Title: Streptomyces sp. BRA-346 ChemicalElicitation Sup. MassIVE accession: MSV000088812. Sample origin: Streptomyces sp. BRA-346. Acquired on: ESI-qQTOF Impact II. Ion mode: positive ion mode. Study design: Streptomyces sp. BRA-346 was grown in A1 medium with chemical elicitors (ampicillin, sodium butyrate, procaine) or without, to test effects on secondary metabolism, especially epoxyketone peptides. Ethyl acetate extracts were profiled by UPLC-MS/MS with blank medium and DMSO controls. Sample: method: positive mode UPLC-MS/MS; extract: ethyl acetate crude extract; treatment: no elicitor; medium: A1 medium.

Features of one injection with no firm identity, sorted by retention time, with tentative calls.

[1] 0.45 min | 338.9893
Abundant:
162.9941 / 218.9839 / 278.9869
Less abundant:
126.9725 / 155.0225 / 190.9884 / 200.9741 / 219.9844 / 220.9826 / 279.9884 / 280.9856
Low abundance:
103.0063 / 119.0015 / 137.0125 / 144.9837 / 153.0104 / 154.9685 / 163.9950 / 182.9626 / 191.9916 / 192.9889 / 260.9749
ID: Reads as inorganic or metal-containing ion.

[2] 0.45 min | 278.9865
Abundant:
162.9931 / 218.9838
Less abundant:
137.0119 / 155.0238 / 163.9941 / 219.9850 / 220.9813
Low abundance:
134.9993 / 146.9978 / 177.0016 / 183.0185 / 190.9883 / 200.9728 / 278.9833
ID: Reads as metal adduct ion.

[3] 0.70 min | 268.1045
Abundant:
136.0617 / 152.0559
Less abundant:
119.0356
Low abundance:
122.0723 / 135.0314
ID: Likely Adenosine, Nc1ncnc2c1ncn2C1OC(CO)C(O)C1O or a close isomer (C10H13N5O4, [M+H]+).
Fragment ions: 119.0356 C5H3N4+ (C5H11NO4 lost); 136.0617 C5H6N5+ (C5H8O4 lost); 152.0559 C5H6N5O+ (C5H8O3 lost)
Chance of each structure for C10H13N5O4 [M+H]+: 0.41 Adenosine, Nc1ncnc2c1ncn2C1OC(CO)C(O)C1O; 0.59 something else

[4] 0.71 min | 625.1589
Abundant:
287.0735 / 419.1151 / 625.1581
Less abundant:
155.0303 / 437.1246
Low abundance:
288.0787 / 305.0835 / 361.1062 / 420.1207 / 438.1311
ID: Likely formula C22H34O19 ([M+Na]+, ion C22H34NaO19+).
Fragment ions: 287.0735 C10H16NaO8+; 419.1151 C15H24NaO12+; 625.1581 C22H34NaO19+ precursor
Chance of each structure for C22H34O19 [M+Na]+: 0.46 Ribocitrin, O=C(O)CCC(CC(=O)O)(OC1OC(CO)C(OC2OC(CO)C(O)C2OC2OC(CO)C(O)C2O)C1O)C(=O)O; 0.18 O=C(O)CCC(CC(=O)O)(OC1OC(CO)C(OC2OC(CO)C(O)C2O)C1OC1OC(CO)C(O)C1O)C(=O)O; 0.36 something else

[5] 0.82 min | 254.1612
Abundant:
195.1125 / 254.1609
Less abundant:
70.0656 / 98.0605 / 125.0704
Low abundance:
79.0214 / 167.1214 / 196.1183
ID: [M+H]+ of C11H19N5O2; a weak lead is Verpacamide A, NC(N)=NCCCC1NC(=O)C2CCCN2C1=O or something close to it.
Fragment ions: 70.0656 C4H8N+ (C7H12N4O2 lost); 98.0605 C5H8NO+ (C6H12N4O lost); 125.0704 C6H9N2O+ (C5H11N3O lost); 195.1125 C10H15N2O2+ (CH5N3 lost); 254.1609 C11H20N5O2+ precursor
Chance of each structure for C11H19N5O2 [M+H]+: 0.57 Verpacamide A, NC(N)=NCCCC1NC(=O)C2CCCN2C1=O; 0.43 something else

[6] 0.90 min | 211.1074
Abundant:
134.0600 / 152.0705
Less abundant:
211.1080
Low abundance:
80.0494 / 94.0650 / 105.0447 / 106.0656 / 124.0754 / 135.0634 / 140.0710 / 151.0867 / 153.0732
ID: [M+H]+ of C10H14N2O3; best candidate, uncertain: CC(=O)NCc1c(CO)cnc(C)c1O.
Fragment ions: 106.0656 C7H8N+ (C3H7NO3 lost); 134.0600 C8H8NO+ (C2H7NO2 lost); 140.0710 C7H10NO2+ (C3H5NO lost); 152.0705 C8H10NO2+ (C2H5NO lost); 211.1080 C10H15N2O3+ precursor
Chance of each structure for C10H14N2O3 [M+H]+: 0.64 CC(=O)NCc1c(CO)cnc(C)c1O; 0.04 CC(=O)NCc1c(C)cc(C)n(O)c1=O; 0.04 CC(=O)OCc1cnc(C)c(O)c1CN; 0.28 something else

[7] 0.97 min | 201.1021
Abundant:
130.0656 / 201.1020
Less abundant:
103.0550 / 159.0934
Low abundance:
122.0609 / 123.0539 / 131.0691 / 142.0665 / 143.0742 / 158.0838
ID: Ion formula probably C12H13N2O+. The call may need more than this one scan.
Fragment ions: 103.0550 C8H7+ (C4H6N2O lost); 122.0609 C7H8NO+ (C5H5N lost); 130.0656 C9H8N+ (C3H5NO lost); 201.1020 C12H13N2O+ precursor
Chance of each structure for C12H12N2O [M+H]+: 0.47 N-(quinolin-4-ylmethyl)acetamide, CC(=O)NCc1ccnc2ccccc12; 0.53 something else

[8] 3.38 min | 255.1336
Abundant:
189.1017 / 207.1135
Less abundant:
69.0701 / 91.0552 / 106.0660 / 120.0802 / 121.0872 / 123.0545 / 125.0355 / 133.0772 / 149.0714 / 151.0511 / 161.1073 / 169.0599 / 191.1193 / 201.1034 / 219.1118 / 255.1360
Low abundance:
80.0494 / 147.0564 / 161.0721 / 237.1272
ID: Neutral losses: 2 H2O to 219.1118. Small ions: 161.1073 C10H13N2+, 80.0494 C5H6N+, 69.0701 C5H9+. Formula candidates: C12H19N2O4+ (score 0.22, explains 40%). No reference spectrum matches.

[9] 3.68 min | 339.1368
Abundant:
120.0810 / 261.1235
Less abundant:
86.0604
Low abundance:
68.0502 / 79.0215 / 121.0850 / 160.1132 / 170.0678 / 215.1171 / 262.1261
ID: Formula candidates: C16H23N2O4S+ (score 0.80, explains 70%). The first would be C16H22N2O4S as [M+H]+. Under C16H23N2O4S+: assigned ions: 261.1235 C14H17N2O3+, 120.0810 C8H10N+, 86.0604 C4H8NO+. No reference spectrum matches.

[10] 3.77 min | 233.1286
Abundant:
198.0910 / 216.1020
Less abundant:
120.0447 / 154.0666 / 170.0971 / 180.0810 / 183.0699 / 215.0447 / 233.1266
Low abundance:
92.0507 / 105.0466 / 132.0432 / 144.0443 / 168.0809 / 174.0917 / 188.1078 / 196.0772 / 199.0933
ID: Likely formula C13H16N2O2 ([M+H]+, ion C13H17N2O2+).
Fragment ions: 120.0447 C7H6NO+ (C6H11NO lost); 168.0809 C12H10N+ (CH7NO2 lost); 170.0971 C12H12N+ (CH5NO2 lost); 180.0810 C13H10N+ (2 H2O + NH3 lost); 198.0910 C13H12NO+ (H2O + NH3 lost); 216.1020 C13H14NO2+ (NH3 lost); 233.1266 C13H17N2O2+ precursor

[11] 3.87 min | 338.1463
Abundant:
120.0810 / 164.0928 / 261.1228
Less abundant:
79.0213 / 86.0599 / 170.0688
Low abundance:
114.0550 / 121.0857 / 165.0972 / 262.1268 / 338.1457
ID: Small ions: 164.0928 C7H10N5+, 120.0810 C8H10N+, 86.0599 C4H8NO+. Often a marker: 120.0810 (phenylalanine immonium); isomers are possible. Formula candidates: C14H20N5O5+ (score 0.14, explains 80%). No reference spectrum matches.

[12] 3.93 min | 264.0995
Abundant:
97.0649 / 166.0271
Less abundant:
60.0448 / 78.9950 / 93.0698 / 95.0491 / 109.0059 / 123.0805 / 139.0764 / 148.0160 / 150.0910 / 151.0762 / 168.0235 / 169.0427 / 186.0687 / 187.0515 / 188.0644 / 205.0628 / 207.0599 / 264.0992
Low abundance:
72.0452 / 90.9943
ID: Neutral losses: C2H8NO4P to 123.0805. Small ions: 150.0910 C9H12NO+, 123.0805 C8H11O+, 97.0649 C6H9O+, 95.0491 C6H7O+, 93.0698 C7H9+, 60.0448 C2H6NO+. No confident formula. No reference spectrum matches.

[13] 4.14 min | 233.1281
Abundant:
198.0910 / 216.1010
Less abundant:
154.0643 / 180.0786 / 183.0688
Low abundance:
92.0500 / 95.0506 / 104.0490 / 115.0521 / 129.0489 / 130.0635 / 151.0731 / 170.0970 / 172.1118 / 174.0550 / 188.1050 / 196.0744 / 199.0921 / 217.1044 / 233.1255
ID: Likely formula C13H16N2O2 ([M+H]+, ion C13H17N2O2+).
Fragment ions: 154.0643 C11H8N+ (C2H9NO2 lost); 170.0970 C12H12N+ (CH5NO2 lost); 183.0688 C12H9NO+•; 198.0910 C13H12NO+ (H2O + NH3 lost); 216.1010 C13H14NO2+ (NH3 lost)

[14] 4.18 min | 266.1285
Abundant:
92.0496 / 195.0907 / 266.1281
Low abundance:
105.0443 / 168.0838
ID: Ion formula probably C16H16N3O+. The call may need more than this one scan.
Fragment ions: 92.0496 C6H6N+ (C10H10N2O lost); 105.0443 C6H5N2+ (C10H11NO lost); 195.0907 C13H11N2+ (C3H5NO lost); 266.1281 C16H16N3O+ precursor

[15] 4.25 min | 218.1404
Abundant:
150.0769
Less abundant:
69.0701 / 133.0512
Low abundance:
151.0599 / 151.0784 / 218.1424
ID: Likely formula C11H15N5 ([M+H]+, ion C11H16N5+).
Fragment ions: 69.0701 C5H9+ (C6H7N5 lost); 133.0512 C6H5N4+ (C5H11N lost); 150.0769 C6H8N5+ (C5H8 lost); 218.1424 C11H16N5+ precursor

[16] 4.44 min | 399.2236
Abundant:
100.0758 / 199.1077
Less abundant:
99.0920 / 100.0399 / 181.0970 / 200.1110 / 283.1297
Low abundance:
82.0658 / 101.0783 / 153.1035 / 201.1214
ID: Small ions: 100.0758 C5H10NO+, 99.0920 C5H11N2+. Formula candidates: C18H31N4O6+ (score 0.25, explains 59%). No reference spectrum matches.

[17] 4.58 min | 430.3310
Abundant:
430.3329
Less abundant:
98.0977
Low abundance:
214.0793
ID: Ion formula C27H44NO3+; adduct and structure open. This scan alone may not settle the call.

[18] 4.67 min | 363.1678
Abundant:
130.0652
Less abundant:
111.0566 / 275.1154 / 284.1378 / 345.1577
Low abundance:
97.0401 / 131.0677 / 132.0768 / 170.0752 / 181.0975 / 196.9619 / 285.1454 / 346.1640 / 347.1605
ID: Neutral losses: H2O to 345.1577. Small ions: 130.0652 C9H8N+, 97.0401 C4H5N2O+. Often a marker: 130.0652 (indole methylene); isomers are possible. No confident formula. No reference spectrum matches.

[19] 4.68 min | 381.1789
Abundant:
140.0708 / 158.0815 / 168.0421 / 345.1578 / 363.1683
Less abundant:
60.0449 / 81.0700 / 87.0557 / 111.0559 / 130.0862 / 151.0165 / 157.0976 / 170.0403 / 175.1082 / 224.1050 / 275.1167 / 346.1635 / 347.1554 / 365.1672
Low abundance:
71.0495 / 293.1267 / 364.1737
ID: Neutral losses: H2O to 363.1683, 2 H2O to 345.1578. Small ions: 158.0815 C7H12NO3+, 157.0976 C7H13N2O2+, 140.0708 C7H10NO2+, 130.0862 C6H12NO2+, 87.0557 C3H7N2O+, 81.0700 C6H9+, 71.0495 C4H7O+, 60.0449 C2H6NO+. No confident formula. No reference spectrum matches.

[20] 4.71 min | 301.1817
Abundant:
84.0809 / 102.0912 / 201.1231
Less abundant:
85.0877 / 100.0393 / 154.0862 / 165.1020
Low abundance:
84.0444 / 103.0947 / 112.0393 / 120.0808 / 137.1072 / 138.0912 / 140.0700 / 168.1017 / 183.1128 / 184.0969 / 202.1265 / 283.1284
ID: Small ions: 100.0393 C4H6NO2+, 84.0809 C5H10N+. Often a marker: 84.0809 (lysine or pipecolate immonium); isomers are possible. No confident formula. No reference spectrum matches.

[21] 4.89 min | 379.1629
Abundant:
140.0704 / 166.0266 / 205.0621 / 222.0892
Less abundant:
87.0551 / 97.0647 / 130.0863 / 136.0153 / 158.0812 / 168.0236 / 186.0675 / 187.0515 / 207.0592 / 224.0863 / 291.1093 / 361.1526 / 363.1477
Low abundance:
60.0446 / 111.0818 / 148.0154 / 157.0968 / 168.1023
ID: Neutral losses: H2O to 361.1526. Small ions: 168.1023 C9H14NO2+, 158.0812 C7H12NO3+, 157.0968 C7H13N2O2+, 140.0704 C7H10NO2+, 130.0863 C6H12NO2+, 97.0647 C6H9O+, 87.0551 C3H7N2O+, 60.0446 C2H6NO+. No confident formula. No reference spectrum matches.

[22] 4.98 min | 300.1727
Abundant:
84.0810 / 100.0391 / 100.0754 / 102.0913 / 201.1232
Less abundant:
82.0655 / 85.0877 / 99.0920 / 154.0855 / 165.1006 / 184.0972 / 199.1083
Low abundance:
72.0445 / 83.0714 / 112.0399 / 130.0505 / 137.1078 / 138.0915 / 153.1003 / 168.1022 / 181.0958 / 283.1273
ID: Small ions: 168.1022 C9H14NO2+, 138.0915 C8H12NO+, 102.0913 C5H12NO+, 100.0754 C5H10NO+, 100.0391 C4H6NO2+, 99.0920 C5H11N2+, 84.0810 C5H10N+, 82.0655 C5H8N+, 72.0445 C3H6NO+. Often a marker: 84.0810 (lysine or pipecolate immonium); isomers are possible. No confident formula. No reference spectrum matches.
